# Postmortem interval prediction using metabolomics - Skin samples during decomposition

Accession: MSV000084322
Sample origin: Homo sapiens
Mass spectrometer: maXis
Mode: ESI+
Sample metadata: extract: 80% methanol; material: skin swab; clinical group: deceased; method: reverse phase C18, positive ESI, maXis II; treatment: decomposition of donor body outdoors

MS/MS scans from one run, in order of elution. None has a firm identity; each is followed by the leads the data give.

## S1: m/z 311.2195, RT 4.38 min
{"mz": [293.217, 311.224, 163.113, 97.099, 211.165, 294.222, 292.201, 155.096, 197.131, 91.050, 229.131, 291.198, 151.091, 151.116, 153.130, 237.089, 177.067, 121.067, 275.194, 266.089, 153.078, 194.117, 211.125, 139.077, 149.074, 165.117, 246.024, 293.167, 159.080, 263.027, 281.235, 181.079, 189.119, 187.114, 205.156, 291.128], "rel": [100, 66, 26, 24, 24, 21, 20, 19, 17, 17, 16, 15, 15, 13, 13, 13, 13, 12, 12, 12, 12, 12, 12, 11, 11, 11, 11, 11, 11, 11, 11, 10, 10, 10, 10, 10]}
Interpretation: The ion is C18H31O4+. A better scan would help confirm this. Some main peaks are unassigned, so the spectrum may be mixed.

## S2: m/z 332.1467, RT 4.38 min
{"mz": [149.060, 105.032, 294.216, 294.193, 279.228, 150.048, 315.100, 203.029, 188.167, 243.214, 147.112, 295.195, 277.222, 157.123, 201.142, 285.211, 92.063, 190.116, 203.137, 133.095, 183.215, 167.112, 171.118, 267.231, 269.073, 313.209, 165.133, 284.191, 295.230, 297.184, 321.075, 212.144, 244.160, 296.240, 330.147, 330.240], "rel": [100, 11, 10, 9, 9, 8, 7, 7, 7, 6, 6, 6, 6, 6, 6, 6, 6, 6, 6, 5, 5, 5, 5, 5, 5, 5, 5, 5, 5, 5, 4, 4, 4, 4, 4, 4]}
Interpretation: Ion formula probably C18H22NO5+. A better scan would help confirm this. Confidence 0.80.
Assigned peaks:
212.144 = C15H18N+
171.118 = C13H15+
157.123 = C9H17O2+
149.060 = C9H9O2+

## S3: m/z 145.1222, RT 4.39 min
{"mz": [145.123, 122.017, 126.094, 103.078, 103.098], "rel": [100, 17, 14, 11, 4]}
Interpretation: Likely formula C8H16O2 ([M+H]+, ion C8H17O2+).

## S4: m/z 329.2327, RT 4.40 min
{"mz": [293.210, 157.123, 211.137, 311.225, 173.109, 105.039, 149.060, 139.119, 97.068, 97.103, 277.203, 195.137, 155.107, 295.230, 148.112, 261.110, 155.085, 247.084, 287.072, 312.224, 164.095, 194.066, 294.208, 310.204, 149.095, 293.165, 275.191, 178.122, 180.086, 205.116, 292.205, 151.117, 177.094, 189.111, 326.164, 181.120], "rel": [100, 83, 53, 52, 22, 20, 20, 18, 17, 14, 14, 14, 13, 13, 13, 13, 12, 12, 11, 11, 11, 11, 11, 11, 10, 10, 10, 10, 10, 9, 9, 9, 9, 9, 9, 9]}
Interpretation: Ion formula probably C18H33O5+. A better scan would help confirm this. Confidence 0.89.
Assigned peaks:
311.225 = C18H31O4+
293.210 = C18H29O3+
277.203 = C14H29O5+
195.137 = C12H19O2+
189.111 = C9H17O4+
157.123 = C9H17O2+
155.107 = C9H15O2+
155.085 = C12H11+
149.095 = C10H13O+
149.060 = C9H9O2+
97.103 = C7H13+

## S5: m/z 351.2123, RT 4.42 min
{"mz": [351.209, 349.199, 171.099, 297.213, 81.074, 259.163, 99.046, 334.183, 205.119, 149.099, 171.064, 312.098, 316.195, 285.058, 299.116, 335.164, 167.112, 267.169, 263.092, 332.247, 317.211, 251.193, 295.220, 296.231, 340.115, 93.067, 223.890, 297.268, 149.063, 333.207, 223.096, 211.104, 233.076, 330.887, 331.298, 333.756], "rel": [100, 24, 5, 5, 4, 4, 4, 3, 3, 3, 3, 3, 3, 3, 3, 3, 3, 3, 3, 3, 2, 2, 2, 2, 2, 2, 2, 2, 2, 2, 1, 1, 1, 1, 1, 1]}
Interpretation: Small ions: 99.046 C5H7O2+. Formula: undetermined. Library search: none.

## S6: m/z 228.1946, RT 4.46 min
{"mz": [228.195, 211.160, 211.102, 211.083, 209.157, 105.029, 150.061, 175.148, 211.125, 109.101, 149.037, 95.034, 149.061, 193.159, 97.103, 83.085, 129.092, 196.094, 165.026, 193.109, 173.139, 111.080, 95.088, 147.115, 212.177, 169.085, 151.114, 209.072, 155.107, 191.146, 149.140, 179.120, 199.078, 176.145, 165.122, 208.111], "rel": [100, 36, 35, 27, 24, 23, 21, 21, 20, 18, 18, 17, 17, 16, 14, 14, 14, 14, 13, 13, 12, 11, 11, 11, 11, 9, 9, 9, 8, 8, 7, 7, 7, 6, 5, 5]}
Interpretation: Ion formula probably C13H26NO2+. Some main peaks are unassigned, so the spectrum may be mixed.

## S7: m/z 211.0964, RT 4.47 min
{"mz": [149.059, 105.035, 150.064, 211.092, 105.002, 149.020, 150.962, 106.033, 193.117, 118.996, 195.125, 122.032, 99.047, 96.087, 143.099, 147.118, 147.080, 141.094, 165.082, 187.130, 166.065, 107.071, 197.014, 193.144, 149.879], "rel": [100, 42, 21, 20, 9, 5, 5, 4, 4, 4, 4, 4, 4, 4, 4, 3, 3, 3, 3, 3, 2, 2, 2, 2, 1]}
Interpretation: Likely 2-(2-Hydroxyethoxy)ethyl benzoate, O=C(OCCOCCO)c1ccccc1 (C11H14O4, [M+H]+). Likely class: Benzene and substituted derivatives. A better scan would help confirm this. Confidence 0.76.
Ranked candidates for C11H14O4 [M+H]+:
0.76 2-(2-Hydroxyethoxy)ethyl benzoate, O=C(OCCOCCO)c1ccccc1
0.24 not listed
Assigned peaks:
149.059 = C9H9O2+
105.035 = C7H5O+ benzoyl

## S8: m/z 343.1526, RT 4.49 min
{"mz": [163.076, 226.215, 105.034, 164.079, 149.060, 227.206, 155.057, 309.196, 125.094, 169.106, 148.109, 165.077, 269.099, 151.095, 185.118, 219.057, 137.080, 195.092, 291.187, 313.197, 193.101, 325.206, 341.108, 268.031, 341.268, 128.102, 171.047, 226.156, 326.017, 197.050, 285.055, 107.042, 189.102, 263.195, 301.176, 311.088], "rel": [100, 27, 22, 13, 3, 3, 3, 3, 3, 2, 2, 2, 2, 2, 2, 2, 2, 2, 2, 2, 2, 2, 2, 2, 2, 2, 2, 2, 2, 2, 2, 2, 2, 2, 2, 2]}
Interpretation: [M+H]+ of C20H22O5; best candidate, uncertain: Di(propylene glycol) dibenzoate, CC(COCC(C)OC(=O)c1ccccc1)OC(=O)c1ccccc1. Likely class: Benzene and substituted derivatives. Confidence 0.58.
Ranked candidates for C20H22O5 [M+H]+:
0.58 Di(propylene glycol) dibenzoate, CC(COCC(C)OC(=O)c1ccccc1)OC(=O)c1ccccc1
0.11 2-(2-benzoyloxypropoxy)propyl benzoate, CC(COC(=O)c1ccccc1)OCC(C)OC(=O)c1ccccc1
0.10 3-(3-benzoyloxypropoxy)propyl benzoate, O=C(OCCCOCCCOC(=O)c1ccccc1)c1ccccc1
0.09 2-(1-benzoyloxypropan-2-yloxy)propyl benzoate, CC(COC(=O)c1ccccc1)OC(C)COC(=O)c1ccccc1
0.12 not listed
Assigned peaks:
163.076 = C10H11O2+
105.034 = C7H5O+

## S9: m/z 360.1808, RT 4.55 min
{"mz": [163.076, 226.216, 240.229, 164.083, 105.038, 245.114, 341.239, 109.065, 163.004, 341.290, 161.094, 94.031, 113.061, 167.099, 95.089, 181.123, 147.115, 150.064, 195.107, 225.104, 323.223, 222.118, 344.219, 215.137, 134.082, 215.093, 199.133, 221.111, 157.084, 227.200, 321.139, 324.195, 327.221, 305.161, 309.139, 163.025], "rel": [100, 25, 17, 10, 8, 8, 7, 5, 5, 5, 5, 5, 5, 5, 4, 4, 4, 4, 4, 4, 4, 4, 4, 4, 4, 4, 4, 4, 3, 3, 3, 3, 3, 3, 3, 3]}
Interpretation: Ion formula probably C20H26NO5+. Confidence 0.81.
Assigned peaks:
181.123 = C11H17O2+
163.076 = C10H11O2+
113.061 = C6H9O2+
109.065 = C7H9O+

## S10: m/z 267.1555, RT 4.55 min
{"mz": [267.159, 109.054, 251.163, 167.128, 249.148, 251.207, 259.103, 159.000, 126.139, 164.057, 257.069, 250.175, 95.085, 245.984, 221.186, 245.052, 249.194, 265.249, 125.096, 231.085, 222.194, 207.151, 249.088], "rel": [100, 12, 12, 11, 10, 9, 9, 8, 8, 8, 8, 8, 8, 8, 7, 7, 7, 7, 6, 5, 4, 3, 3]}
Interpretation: Ion formula probably C15H23O4+. A better scan would help confirm this.

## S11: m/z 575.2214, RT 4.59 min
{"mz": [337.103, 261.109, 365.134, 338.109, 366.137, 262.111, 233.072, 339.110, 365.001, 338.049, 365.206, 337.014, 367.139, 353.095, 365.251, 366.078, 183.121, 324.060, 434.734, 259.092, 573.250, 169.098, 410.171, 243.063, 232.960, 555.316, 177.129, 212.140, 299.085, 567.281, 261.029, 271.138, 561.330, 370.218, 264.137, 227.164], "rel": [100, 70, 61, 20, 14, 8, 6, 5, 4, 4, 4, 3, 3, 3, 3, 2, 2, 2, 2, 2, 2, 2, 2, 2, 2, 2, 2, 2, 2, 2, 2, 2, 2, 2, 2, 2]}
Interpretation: Ion formula probably C31H36NaO9+. Confidence 0.60.
Assigned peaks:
365.134 = C20H22NaO5+
337.103 = C18H18NaO5+
261.109 = C13H18NaO4+

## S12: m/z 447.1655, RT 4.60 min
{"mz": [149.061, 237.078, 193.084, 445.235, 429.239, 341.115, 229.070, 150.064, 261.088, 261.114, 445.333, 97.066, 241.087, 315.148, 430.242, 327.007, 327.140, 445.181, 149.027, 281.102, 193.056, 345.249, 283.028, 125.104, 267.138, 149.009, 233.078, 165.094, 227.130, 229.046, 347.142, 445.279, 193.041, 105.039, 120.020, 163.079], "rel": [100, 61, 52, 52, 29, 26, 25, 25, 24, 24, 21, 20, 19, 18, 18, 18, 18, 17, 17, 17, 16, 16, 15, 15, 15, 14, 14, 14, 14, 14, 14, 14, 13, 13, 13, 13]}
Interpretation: The ion is C23H27O9+. A better scan would help confirm this.

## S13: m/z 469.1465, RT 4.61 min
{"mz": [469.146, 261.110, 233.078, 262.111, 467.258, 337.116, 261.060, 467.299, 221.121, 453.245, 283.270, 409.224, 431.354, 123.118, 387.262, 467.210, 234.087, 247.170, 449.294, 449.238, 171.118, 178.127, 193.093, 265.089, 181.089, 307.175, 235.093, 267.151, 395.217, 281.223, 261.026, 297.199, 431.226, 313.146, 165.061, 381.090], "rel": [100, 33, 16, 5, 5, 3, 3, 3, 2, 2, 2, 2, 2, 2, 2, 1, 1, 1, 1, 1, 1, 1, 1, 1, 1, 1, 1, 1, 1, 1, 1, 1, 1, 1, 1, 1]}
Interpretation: Ion formula probably C23H26NaO9+. Another ion of the same compound would help confirm this. Confidence 0.75.
Assigned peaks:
469.146 = precursor
247.170 = C16H23O2+
233.078 = C11H14NaO4+
171.118 = C13H15+
123.118 = C9H15+

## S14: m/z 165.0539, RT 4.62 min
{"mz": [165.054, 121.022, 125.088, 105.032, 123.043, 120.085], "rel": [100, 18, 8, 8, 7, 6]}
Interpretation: Ion formula probably C9H9O3+. A better scan would help confirm this.

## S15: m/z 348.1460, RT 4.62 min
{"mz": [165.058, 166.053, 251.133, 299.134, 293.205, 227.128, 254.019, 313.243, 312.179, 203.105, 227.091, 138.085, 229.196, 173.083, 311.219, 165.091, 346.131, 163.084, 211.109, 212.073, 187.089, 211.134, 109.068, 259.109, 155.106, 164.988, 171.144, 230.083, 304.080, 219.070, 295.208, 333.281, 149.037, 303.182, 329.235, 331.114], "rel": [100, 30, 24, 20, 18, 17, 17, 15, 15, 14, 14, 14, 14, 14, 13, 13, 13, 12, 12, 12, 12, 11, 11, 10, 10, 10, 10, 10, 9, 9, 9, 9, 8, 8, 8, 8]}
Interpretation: Formula candidates: C15H26NO6S+, score 0.11. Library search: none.
